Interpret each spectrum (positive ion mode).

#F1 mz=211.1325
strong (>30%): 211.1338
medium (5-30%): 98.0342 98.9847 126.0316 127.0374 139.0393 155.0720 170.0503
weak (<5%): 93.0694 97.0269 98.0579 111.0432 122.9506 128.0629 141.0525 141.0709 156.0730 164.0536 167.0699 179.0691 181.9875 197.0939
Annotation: Small ions: 139.0393 C7H7O3+, 93.0694 C7H9+. No formula scored well. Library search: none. Retention 1912 s.

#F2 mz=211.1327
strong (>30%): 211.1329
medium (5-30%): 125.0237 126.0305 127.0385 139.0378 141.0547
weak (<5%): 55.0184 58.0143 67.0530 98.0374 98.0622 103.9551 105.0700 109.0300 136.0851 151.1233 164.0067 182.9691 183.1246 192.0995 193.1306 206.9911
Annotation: Ion formula probably C12H19O3+. This scan alone may not settle the call. Retention 1913 s.

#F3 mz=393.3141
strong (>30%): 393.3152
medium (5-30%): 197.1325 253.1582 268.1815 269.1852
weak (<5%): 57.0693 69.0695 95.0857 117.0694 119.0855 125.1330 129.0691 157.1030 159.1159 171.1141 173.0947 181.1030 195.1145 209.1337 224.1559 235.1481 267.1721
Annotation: Ion formula probably C28H41O+. This scan alone may not settle the call. Retention 1915 s.
Peak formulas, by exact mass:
- 57.0693 = C4H9+
- 69.0695 = C5H9+
- 95.0857 = C7H11+
- 117.0694 = C9H9+
- 119.0855 = C9H11+
- 125.1330 = C9H17+
- 129.0691 = C10H9+
- 197.1325 = C15H17+
- 224.1559 = C17H20+•
- 235.1481 = C18H19+
- 253.1582 = C18H21O+
- 268.1815 = C19H24O+•
- 393.3152 = precursor
Chance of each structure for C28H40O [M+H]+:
- 33% Ergosta-4,6,8(14),22-tetraen-3-one, CC(C)C(C)C=CC(C)C1CCC2=C3C=CC4=CC(=O)CCC4(C)C3CCC21C
- 67% something else

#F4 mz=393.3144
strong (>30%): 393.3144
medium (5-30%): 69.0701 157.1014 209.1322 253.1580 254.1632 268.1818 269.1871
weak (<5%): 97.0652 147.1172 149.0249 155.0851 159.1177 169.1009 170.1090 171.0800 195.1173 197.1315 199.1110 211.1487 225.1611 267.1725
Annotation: Ion formula probably C28H41O+. This scan alone may not settle the call. Retention 1916 s.
Peak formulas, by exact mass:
- 69.0701 = C5H9+
- 97.0652 = C6H9O+
- 147.1172 = C11H15+
- 155.0851 = C12H11+
- 157.1014 = C12H13+
- 159.1177 = C12H15+
- 169.1009 = C13H13+
- 171.0800 = C12H11O+
- 195.1173 = C15H15+
- 199.1110 = C14H15O+
- 209.1322 = C16H17+
- 211.1487 = C16H19+
- 253.1580 = C18H21O+
- 268.1818 = C19H24O+•
- 393.3144 = precursor
Chance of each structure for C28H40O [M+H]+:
- 33% Ergosta-4,6,8(14),22-tetraen-3-one, CC(C)C(C)C=CC(C)C1CCC2=C3C=CC4=CC(=O)CCC4(C)C3CCC21C
- 67% something else

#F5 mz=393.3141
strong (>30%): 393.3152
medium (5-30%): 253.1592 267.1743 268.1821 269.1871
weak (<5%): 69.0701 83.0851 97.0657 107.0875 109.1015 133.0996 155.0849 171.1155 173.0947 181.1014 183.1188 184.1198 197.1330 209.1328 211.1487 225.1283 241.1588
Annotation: Ion C28H41O+, likely [M+H]+ of C28H40O; structure open. Retention 1916 s.
Peak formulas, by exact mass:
- 69.0701 = C5H9+
- 83.0851 = C6H11+
- 97.0657 = C6H9O+
- 109.1015 = C8H13+
- 155.0849 = C12H11+
- 181.1014 = C14H13+
- 197.1330 = C15H17+
- 209.1328 = C16H17+
- 211.1487 = C16H19+
- 225.1283 = C16H17O+
- 241.1588 = C17H21O+
- 253.1592 = C18H21O+
- 267.1743 = C19H23O+
- 268.1821 = C19H24O+•
- 393.3152 = precursor
Chance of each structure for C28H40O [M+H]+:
- 48% Ergosta-4,6,8(14),22-tetraen-3-one, CC(C)C(C)C=CC(C)C1CCC2=C3C=CC4=CC(=O)CCC4(C)C3CCC21C
- 52% something else

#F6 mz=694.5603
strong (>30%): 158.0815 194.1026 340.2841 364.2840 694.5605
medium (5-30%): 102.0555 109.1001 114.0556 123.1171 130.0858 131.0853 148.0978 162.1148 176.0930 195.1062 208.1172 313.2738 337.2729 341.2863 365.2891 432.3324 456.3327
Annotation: Tentative formulas, best first: C41H76NO7+ 0.79. If right, neutral C41H75NO7, [M+H]+. Under C41H76NO7+: fragment formulas: 456.3327 C25H46NO6+, 432.3324 C23H46NO6+, 364.2840 C22H38NO3+, 340.2841 C20H38NO3+, 337.2729 C21H37O3+, 313.2738 C19H37O3+, 208.1172 C8H18NO5+, 194.1026 C7H16NO5+, 158.0815 C7H12NO3+, 148.0978 C6H14NO3+, 131.0853 C10H11+, 130.0858 C6H12NO2+, 123.1171 C9H15+, 114.0556 C5H8NO2+, 102.0555 C4H8NO2+. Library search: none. Retention 1920 s.

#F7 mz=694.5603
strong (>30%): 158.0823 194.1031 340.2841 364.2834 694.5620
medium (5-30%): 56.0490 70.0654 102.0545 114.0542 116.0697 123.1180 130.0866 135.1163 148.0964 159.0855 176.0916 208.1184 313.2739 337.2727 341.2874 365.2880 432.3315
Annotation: Small ions: 148.0964 C6H14NO3+, 135.1163 C10H15+, 130.0866 C6H12NO2+, 102.0545 C4H8NO2+, 70.0654 C4H8N+, 56.0490 C3H6N+. No formula scored well. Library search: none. Retention 1921 s.

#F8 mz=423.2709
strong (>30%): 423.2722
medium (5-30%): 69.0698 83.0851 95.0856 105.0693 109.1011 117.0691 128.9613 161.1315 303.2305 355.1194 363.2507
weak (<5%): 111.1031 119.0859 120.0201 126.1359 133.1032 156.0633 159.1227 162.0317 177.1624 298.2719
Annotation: Ion formula probably C22H40NaO6+. Retention 1924 s.

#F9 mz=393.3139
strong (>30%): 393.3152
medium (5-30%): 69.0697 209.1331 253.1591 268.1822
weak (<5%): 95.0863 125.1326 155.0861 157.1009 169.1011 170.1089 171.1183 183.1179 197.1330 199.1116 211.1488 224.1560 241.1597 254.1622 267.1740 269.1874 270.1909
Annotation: Ion C28H41O+, likely [M+H]+ of C28H40O; structure open. Retention 1929 s.
Peak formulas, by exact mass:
- 69.0697 = C5H9+
- 95.0863 = C7H11+
- 125.1326 = C9H17+
- 155.0861 = C12H11+
- 157.1009 = C12H13+
- 169.1011 = C13H13+
- 197.1330 = C15H17+
- 199.1116 = C14H15O+
- 209.1331 = C16H17+
- 211.1488 = C16H19+
- 224.1560 = C17H20+•
- 241.1597 = C17H21O+
- 253.1591 = C18H21O+
- 267.1740 = C19H23O+
- 268.1822 = C19H24O+•
- 393.3152 = precursor
Chance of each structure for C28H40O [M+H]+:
- 23% Ergosta-4,6,8(14),22-tetraen-3-one, CC(C)C(C)C=CC(C)C1CCC2=C3C=CC4=CC(=O)CCC4(C)C3CCC21C
- 77% something else

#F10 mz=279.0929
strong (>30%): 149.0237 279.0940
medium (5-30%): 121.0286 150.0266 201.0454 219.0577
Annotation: The ion is C18H16OP+. Much of the strong signal is not assigned to this ion. Retention 1930 s.

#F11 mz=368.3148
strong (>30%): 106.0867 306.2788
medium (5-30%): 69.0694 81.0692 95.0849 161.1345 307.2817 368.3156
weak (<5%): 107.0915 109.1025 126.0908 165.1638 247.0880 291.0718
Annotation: Ion C22H42NO3+, likely [M+H]+ of C22H41NO3; structure open. Retention 1930 s.
Peak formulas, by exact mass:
- 69.0694 = C5H9+
- 81.0692 = C6H9+
- 95.0849 = C7H11+
- 106.0867 = C4H12NO2+
- 126.0908 = C7H12NO+
- 165.1638 = C12H21+
- 306.2788 = C20H36NO+ loss of C2H6O2
- 368.3156 = precursor

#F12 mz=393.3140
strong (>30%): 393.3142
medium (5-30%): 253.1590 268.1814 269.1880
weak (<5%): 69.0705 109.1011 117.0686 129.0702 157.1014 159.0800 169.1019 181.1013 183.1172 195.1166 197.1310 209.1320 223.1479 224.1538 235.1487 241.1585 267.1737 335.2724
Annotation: Ion formula probably C28H41O+. This scan alone may not settle the call. Retention 1930 s.
Peak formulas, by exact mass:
- 69.0705 = C5H9+
- 109.1011 = C8H13+
- 129.0702 = C10H9+
- 157.1014 = C12H13+
- 159.0800 = C11H11O+
- 169.1019 = C13H13+
- 181.1013 = C14H13+
- 183.1172 = C14H15+
- 195.1166 = C15H15+
- 209.1320 = C16H17+
- 223.1479 = C17H19+
- 235.1487 = C18H19+
- 241.1585 = C17H21O+
- 253.1590 = C18H21O+
- 267.1737 = C19H23O+
- 268.1814 = C19H24O+•
- 335.2724 = C25H35+ loss of C3H6O
- 393.3142 = precursor
Chance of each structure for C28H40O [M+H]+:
- 33% Ergosta-4,6,8(14),22-tetraen-3-one, CC(C)C(C)C=CC(C)C1CCC2=C3C=CC4=CC(=O)CCC4(C)C3CCC21C
- 67% something else

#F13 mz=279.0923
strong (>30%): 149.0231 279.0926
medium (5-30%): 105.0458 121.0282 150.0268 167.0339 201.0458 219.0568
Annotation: The ion is C18H16OP+. Much of the strong signal is not assigned to this ion. Retention 1931 s.

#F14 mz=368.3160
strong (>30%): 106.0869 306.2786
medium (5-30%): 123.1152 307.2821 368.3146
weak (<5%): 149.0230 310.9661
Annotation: Ion C22H42NO3+, likely [M+H]+ of C22H41NO3; structure open. This scan alone may not settle the call. Retention 1931 s.
Peak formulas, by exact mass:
- 106.0869 = C4H12NO2+
- 306.2786 = C20H36NO+ loss of C2H6O2
- 368.3146 = precursor

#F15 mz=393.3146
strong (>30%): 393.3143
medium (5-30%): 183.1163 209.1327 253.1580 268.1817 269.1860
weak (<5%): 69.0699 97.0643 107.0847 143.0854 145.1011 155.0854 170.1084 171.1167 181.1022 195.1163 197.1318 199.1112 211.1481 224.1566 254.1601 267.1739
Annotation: Ion C28H41O+, likely [M+H]+ of C28H40O; structure open. Retention 1931 s.
Peak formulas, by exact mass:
- 69.0699 = C5H9+
- 97.0643 = C6H9O+
- 107.0847 = C8H11+
- 143.0854 = C11H11+
- 145.1011 = C11H13+
- 155.0854 = C12H11+
- 171.1167 = C13H15+
- 181.1022 = C14H13+
- 183.1163 = C14H15+
- 195.1163 = C15H15+
- 197.1318 = C15H17+
- 199.1112 = C14H15O+
- 209.1327 = C16H17+
- 211.1481 = C16H19+
- 253.1580 = C18H21O+
- 267.1739 = C19H23O+
- 268.1817 = C19H24O+•
- 393.3143 = precursor
Chance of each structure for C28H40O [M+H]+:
- 23% Ergosta-4,6,8(14),22-tetraen-3-one, CC(C)C(C)C=CC(C)C1CCC2=C3C=CC4=CC(=O)CCC4(C)C3CCC21C
- 77% something else

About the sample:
Organism or sample type: Stereospermum acuminatissimum
Study design: Dereplication of iridoid-type compounds in an extract of Stereospermum acuminatissimum using GNPS molecular networking.
Study: extraction of irridoids from stereospermum genus.
MassIVE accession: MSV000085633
